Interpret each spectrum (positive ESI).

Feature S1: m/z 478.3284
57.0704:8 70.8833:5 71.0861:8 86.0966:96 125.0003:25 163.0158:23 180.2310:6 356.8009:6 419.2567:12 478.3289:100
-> Probably LPC 16:0, C24H50NO7P, as [M+H-H2O]+. Retention time: 15.0 min.
Peak formulas, by exact mass: 57.0704: C4H9+; 71.0861: C5H11+; 86.0966: C5H12N+; 125.0003: C2H6O4P+; 163.0158: C5H8O4P+; 419.2567: C21H40O6P+ loss of C3H9N; 478.3289: precursor

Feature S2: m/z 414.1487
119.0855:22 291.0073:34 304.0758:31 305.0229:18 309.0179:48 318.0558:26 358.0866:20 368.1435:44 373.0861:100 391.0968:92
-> Precursor loses CH2O2 to 368.1435, C4H8 to 358.0866. Small ions: 119.0855 C9H11+. Retention time: 13.9 min.

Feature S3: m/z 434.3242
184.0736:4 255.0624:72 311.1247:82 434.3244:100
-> Ion formula probably C24H45NNaO4+. Another ion of the same compound would help confirm this. Much of the strong signal is not assigned to this ion. Retention time: 15.0 min.

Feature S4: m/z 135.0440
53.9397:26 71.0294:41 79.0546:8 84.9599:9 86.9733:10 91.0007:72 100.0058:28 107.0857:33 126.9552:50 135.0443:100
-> Ion formula probably C8H7O2+. May be an in-source fragment. Much of the strong signal is not assigned to this ion. Retention time: 14.8 min.

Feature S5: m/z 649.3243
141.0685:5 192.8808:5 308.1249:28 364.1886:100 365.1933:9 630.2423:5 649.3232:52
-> Ion C38H46N2NaO6+, likely [M+Na]+ of C38H46N2O6; structure open. Class: Benzodioxoles. Another ion of the same compound would help confirm this. Retention time: 15.1 min.
Peak formulas, by exact mass: 308.1249: C17H19NNaO3+; 364.1886: C21H27NNaO3+; 649.3232: precursor

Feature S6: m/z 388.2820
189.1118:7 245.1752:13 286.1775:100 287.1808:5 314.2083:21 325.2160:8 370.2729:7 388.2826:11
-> Formula candidates: C22H39NNaO3+, score 0.08. Retention time: 13.5 min.

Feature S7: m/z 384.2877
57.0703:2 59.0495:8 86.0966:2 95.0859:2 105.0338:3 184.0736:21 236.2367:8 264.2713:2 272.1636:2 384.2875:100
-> Small ions: 95.0859 C7H11+, 86.0966 C5H12N+, 59.0495 C3H7O+, 57.0703 C4H9+. Retention time: 13.4 min.

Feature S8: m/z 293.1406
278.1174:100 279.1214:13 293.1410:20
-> Formula candidates: C16H22ClN2O+, score 0.11; C17H17N4O+, score 0.08. Retention time: 12.9 min.

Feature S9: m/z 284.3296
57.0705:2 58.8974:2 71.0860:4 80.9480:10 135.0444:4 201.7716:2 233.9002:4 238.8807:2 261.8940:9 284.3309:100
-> Small ions: 71.0860 C5H11+, 57.0705 C4H9+. Retention time: 14.7 min.

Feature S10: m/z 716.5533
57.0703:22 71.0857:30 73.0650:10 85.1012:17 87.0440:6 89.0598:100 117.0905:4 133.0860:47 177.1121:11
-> Tentatively CCCCCCCCCCCCCCOCCOCCOCCOCCOCCOCCOCCOCCOCCOCCOCCO or a related isomer (C36H74O12, [M+NH4]+). Class: Organooxygen compounds. Retention time: 15.3 min.
Possible structures for C36H74O12 [M+NH4]+ (probability): CCCCCCCCCCCCCCOCCOCCOCCOCCOCCOCCOCCOCCOCCOCCOCCO, p=0.57; none of these, p=0.43
Peak formulas, by exact mass: 57.0703: C4H9+; 71.0857: C5H11+; 73.0650: C4H9O+; 85.1012: C6H13+; 87.0440: C4H7O2+; 89.0598: C4H9O2+; 117.0905: C6H13O2+; 133.0860: C6H13O3+; 177.1121: C8H17O4+

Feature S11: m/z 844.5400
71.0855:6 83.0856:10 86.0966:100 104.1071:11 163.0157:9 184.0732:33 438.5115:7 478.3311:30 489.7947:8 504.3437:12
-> Small ions: 104.1071 C5H14NO+, 86.0966 C5H12N+, 83.0856 C6H11+, 71.0855 C5H11+. Retention time: 14.9 min.

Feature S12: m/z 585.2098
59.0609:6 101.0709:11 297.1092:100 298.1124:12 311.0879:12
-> Small ions: 101.0709 C4H9N2O+, 59.0609 C2H7N2+. Retention time: 13.3 min.

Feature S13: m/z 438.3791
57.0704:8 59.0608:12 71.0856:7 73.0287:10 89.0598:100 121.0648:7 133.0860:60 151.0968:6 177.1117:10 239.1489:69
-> Ion C23H52NO6+, likely [M+NH4]+ of C23H48O6; structure open. Class: Organooxygen compounds. Retention time: 14.3 min.
Possible structures for C23H48O6 [M+NH4]+ (probability): 2-[2-[2-[2-(2-tridecoxyethoxy)ethoxy]ethoxy]ethoxy]ethanol, CCCCCCCCCCCCCOCCOCCOCCOCCOCCO, p=0.13; CCCCCCCCCCCC(C)OCCOCCOCCOCCOCCO (in silico), p=0.08; CCCCCCCC(CCCCC)OCCOCCOCCOCCOCCO, p=0.03; none of these, p=0.76
Peak formulas, by exact mass: 57.0704: C4H9+; 71.0856: C5H11+; 73.0287: C3H5O2+; 121.0648: C8H9O+; 151.0968: C6H15O4+; 239.1489: C10H23O6+

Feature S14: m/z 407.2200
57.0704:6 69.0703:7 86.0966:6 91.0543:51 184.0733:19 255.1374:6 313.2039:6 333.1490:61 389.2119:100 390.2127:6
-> Formula candidates: C26H31O4+, score 0.86. If C26H31O4+: main product ions: 389.2119 C26H29O3+, 333.1490 C22H21O3+, 255.1374 C17H19O2+, 91.0543 C7H7+, 69.0703 C5H9+, 57.0704 C4H9+. Retention time: 13.1 min.

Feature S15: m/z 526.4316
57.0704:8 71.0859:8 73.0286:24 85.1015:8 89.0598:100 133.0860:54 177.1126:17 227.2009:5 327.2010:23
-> Tentatively CCCCCCCCCCCCCOCCOCCOCCOCCOCCOCCOCCO or a related isomer (C27H56O8, [M+NH4]+). Class: Organooxygen compounds. Retention time: 14.1 min.
Possible structures for C27H56O8 [M+NH4]+ (probability): CCCCCCCCCCCCCOCCOCCOCCOCCOCCOCCOCCO, p=0.69; CC(C)CCCCCCCCCCOCCOCCOCCOCCOCCOCCOCCO, p=0.04; none of these, p=0.27
Peak formulas, by exact mass: 57.0704: C4H9+; 71.0859: C5H11+; 73.0286: C3H5O2+; 85.1015: C6H13+; 227.2009: C14H27O2+; 327.2010: C14H31O8+

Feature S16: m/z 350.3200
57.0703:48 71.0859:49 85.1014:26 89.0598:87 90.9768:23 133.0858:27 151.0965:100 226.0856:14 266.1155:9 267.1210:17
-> Small ions: 133.0858 C6H13O3+, 89.0598 C4H9O2+, 85.1014 C6H13+, 71.0859 C5H11+, 57.0703 C4H9+. Possible markers: 133.0858 (polyethylene glycol unit), 89.0598 (polyethylene glycol unit). Retention time: 14.0 min.

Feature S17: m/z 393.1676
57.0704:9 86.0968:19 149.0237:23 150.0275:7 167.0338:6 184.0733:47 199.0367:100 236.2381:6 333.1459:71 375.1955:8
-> Precursor loses C2H4O2 to 333.1459. Small ions: 86.0968 C5H12N+, 57.0704 C4H9+. Retention time: 12.9 min.

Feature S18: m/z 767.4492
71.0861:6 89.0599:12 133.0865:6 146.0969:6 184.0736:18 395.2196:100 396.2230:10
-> Ion formula probably C46H64NaO8+. Retention time: 12.6 min.
Peak formulas, by exact mass: 71.0861: C5H11+; 184.0736: C9H12O4+•; 395.2196: C23H32NaO4+

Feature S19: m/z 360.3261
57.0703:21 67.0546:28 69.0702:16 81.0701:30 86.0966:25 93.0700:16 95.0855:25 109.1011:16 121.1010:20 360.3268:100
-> A weak lead: FA 20:4 amide of isobutylamine, C24H41NO, [M+H]+. Retention time: 14.6 min.
Peak formulas, by exact mass: 57.0703: C4H9+; 67.0546: C5H7+; 69.0702: C5H9+; 81.0701: C6H9+; 86.0966: C5H12N+; 93.0700: C7H9+; 95.0855: C7H11+; 109.1011: C8H13+; 121.1010: C9H13+; 360.3268: precursor

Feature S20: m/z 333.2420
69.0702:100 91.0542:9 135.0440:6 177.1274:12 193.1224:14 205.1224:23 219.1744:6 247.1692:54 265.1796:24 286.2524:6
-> Ion C21H33O3+, likely [M+H]+ of C21H32O3; structure open. Retention time: 12.6 min.
Peak formulas, by exact mass: 69.0702: C5H9+; 91.0542: C7H7+; 135.0440: C8H7O2+; 177.1274: C12H17O+; 193.1224: C12H17O2+; 205.1224: C13H17O2+; 219.1744: C15H23O+; 247.1692: C16H23O2+ loss of C5H10O; 265.1796: C16H25O3+ loss of C5H8

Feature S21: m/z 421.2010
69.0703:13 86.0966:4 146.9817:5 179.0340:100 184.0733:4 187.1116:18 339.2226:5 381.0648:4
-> Ion formula probably C26H29O5+. Retention time: 13.4 min.
Peak formulas, by exact mass: 69.0703: C5H9+; 179.0340: C9H7O4+; 187.1116: C13H15O+

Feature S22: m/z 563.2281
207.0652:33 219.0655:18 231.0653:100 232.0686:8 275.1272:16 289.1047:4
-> No annotation. Retention time: 13.3 min.

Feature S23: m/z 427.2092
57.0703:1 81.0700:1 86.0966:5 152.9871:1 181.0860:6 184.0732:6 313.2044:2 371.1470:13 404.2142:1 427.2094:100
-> Precursor loses C4H8 to 371.1470. Small ions: 86.0966 C5H12N+, 81.0700 C6H9+, 57.0703 C4H9+. Retention time: 14.7 min.

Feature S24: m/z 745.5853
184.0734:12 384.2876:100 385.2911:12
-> Ion formula probably C41H82N2O7P+. Retention time: 13.7 min.
Peak formulas, by exact mass: 184.0734: C5H15NO4P+; 384.2876: C18H43NO5P+

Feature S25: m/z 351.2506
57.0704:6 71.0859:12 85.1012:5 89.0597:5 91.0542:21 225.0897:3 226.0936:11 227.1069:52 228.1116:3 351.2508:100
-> Small ions: 91.0542 C7H7+, 89.0597 C4H9O2+, 85.1012 C6H13+, 71.0859 C5H11+, 57.0704 C4H9+. Possible markers: 91.0542 (benzyl or tropylium). Retention time: 13.5 min.

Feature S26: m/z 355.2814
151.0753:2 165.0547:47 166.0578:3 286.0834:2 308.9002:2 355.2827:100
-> Ion formula C19H40NaO4+; adduct and structure open. Another ion of the same compound would help confirm this. Retention time: 14.7 min.

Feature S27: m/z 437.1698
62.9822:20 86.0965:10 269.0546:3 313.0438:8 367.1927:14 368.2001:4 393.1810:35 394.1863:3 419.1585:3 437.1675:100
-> Precursor loses CO2 to 393.1810. Small ions: 86.0965 C5H12N+. Possible markers: 86.0965 (leucine or isoleucine immonium). Retention time: 13.4 min.

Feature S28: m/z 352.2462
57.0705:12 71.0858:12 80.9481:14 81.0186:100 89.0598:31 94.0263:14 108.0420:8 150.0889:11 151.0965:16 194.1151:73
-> Ion C18H35NNaO4+, likely [M+Na]+ of C18H35NO4; structure open. Retention time: 14.0 min.
Possible structures for C18H35NO4 [M+Na]+ (probability): CCCCCCCCC1OOC(CCCCCCCC(N)=O)O1 (in silico), p=0.18; none of these, p=0.82
Peak formulas, by exact mass: 57.0705: C4H9+; 71.0858: C5H11+; 81.0186: CH5O4+; 94.0263: C3H5NNaO+; 108.0420: C4H7NNaO+; 150.0889: C7H13NNaO+; 151.0965: C6H15O4+; 194.1151: C9H17NNaO2+

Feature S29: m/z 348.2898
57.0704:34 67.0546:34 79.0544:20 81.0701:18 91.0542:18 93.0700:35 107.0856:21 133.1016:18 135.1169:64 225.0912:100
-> Ion formula probably C22H38NO2+. Retention time: 13.5 min.
Peak formulas, by exact mass: 57.0704: C4H9+; 67.0546: C5H7+; 79.0544: C6H7+; 81.0701: C6H9+; 91.0542: C7H7+; 93.0700: C7H9+; 107.0856: C8H11+; 133.1016: C10H13+; 135.1169: C10H15+

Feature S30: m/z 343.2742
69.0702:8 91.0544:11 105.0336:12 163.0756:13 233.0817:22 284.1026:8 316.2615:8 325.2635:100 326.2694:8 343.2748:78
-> Precursor loses H2O to 325.2635. Formula candidates: C22H35N2O+, score 0.95. If right, neutral C22H34N2O, [M+H]+. If C22H35N2O+: main product ions: 325.2635 C22H33N2+, 105.0336 C7H5O+, 91.0544 C7H7+, 69.0702 C5H9+. Retention time: 14.5 min.

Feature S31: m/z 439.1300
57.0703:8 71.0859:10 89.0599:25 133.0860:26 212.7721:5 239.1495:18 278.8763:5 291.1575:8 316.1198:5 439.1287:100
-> Small ions: 133.0860 C6H13O3+, 89.0599 C4H9O2+, 71.0859 C5H11+, 57.0703 C4H9+. Possible markers: 133.0860 (polyethylene glycol unit), 89.0599 (polyethylene glycol unit). Formula candidates: C21H24N2NaO5S+, score 0.33. Retention time: 13.8 min.

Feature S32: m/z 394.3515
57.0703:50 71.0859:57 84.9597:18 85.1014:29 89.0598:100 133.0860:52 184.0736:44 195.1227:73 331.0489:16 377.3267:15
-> Small ions: 133.0860 C6H13O3+, 89.0598 C4H9O2+, 85.1014 C6H13+, 71.0859 C5H11+, 57.0703 C4H9+. Possible markers: 133.0860 (polyethylene glycol unit), 89.0598 (polyethylene glycol unit). Retention time: 13.9 min.

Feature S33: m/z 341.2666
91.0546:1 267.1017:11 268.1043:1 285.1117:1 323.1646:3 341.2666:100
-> Ion formula C18H38NaO4+; adduct and structure open. Another ion of the same compound would help confirm this. Retention time: 13.6 min.

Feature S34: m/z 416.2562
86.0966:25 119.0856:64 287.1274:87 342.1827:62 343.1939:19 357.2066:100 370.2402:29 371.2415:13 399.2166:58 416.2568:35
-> A weak lead: FA 18:3;O2 amide of piperidine, C23H39NO3, [M+K]+. Another ion of the same compound would help confirm this. Retention time: 14.2 min.
Peak formulas, by exact mass: 86.0966: C5H12N+; 119.0856: C9H11+; 287.1274: C15H22KNO2+•; 342.1827: C19H29KNO2+ loss of C4H10O; 357.2066: C20H32KNO2+•; 416.2568: precursor

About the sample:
Instrument: Q-Exactive plus
Material: NIH standard mixture
Run type: standard
Dose: concentration level 1
Method: MS1 resolution 35K, TOP4
Dataset: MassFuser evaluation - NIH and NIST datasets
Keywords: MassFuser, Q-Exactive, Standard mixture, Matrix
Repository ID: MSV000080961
